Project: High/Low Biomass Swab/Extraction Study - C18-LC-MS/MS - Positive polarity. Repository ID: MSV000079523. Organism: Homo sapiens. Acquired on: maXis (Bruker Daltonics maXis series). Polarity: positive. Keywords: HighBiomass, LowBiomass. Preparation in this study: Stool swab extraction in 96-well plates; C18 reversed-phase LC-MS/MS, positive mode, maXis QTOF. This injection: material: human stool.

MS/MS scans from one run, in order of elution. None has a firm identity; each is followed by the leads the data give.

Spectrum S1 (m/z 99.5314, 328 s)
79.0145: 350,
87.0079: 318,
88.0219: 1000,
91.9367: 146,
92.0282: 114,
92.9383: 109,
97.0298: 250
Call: No confident match or formula.

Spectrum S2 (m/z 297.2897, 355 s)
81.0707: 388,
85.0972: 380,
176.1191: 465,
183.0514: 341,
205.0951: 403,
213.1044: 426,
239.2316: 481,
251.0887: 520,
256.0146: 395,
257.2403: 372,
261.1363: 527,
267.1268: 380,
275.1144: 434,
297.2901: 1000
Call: Low-mass fragments fit 81.0707 C6H9+.

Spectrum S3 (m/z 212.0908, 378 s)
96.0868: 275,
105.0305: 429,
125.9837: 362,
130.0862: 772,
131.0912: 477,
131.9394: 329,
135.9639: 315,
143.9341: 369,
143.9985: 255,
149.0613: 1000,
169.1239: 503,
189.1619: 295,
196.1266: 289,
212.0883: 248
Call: Best ion formula, uncertain: C8H15NNaO4+. Another ion of the same compound would help confirm this. Much of the strong signal is not assigned to this ion.

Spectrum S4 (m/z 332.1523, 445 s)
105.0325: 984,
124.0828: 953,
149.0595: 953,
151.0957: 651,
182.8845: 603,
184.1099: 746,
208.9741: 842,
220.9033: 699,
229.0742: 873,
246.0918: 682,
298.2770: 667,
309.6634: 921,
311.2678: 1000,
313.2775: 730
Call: Best ion formula, uncertain: C18H22NO5+. This scan alone may not settle the call.

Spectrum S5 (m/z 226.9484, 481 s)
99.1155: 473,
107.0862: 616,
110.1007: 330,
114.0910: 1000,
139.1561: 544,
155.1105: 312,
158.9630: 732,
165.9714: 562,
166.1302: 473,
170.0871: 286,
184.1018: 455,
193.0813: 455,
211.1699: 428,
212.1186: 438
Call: No annotation.

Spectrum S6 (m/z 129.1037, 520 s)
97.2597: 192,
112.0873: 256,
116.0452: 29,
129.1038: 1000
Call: Best ion formula, uncertain: C6H13N2O+. This scan alone may not settle the call.

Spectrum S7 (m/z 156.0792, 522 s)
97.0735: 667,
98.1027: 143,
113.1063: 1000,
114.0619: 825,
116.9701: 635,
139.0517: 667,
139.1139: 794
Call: Precursor loses NH3 to 139.0517.

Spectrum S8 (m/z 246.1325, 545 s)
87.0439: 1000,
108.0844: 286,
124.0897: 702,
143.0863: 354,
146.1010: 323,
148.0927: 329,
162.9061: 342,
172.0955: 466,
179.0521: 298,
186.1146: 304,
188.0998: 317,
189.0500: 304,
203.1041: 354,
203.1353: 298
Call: Low-mass fragments fit 143.0863 C11H11+, 87.0439 C4H7O2+.

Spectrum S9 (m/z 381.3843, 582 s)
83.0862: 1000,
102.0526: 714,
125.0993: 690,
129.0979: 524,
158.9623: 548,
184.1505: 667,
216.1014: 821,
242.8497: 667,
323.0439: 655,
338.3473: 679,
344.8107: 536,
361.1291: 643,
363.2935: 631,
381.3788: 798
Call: Low-mass fragments fit 83.0862 C6H11+.
